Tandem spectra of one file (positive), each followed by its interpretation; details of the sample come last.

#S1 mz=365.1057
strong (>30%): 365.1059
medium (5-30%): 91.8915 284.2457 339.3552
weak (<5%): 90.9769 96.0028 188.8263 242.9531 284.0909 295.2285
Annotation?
No formula scored well. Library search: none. Retention 207 s.

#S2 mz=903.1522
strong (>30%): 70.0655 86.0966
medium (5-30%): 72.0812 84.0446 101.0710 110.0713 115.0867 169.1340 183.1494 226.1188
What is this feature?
Fragments with one fitting formula: 169.1340 C9H17N2O+, 115.0867 C5H11N2O+, 110.0713 C5H8N3+, 101.0710 C4H9N2O+, 86.0966 C5H12N+, 84.0446 C4H6NO+, 72.0812 C4H10N+, 70.0655 C4H8N+. No formula scored well. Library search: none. Retention 234 s.

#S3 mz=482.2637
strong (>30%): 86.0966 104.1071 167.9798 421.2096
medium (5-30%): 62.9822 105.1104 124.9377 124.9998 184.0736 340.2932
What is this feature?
Fragments with one fitting formula: 104.1071 C5H14NO+, 86.0966 C5H12N+. No formula scored well. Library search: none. Retention 311 s.

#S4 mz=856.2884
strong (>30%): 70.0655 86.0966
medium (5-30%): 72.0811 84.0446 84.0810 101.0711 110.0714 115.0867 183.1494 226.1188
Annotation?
Fragments with one fitting formula: 115.0867 C5H11N2O+, 110.0714 C5H8N3+, 101.0711 C4H9N2O+, 86.0966 C5H12N+, 84.0810 C5H10N+, 84.0446 C4H6NO+, 72.0811 C4H10N+, 70.0655 C4H8N+. No formula scored well. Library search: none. Retention 222 s.

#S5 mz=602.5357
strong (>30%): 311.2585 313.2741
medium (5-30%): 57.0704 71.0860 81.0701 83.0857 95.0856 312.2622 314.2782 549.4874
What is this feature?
Tentative composition C35H72NO6+. Retention 486 s.
Peak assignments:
- 57.0704 = C4H9+
- 71.0860 = C5H11+
- 81.0701 = C6H9+
- 83.0857 = C6H11+
- 95.0856 = C7H11+
- 311.2585 = C19H35O3+
- 313.2741 = C19H37O3+
- 549.4874 = C35H65O4+ loss of 2 H2O + NH3

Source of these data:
Organism or sample type: Homo sapiens
MS platform: Q Exactive
Material: human milk
Tags: Human milk, Breastmilk
Accession: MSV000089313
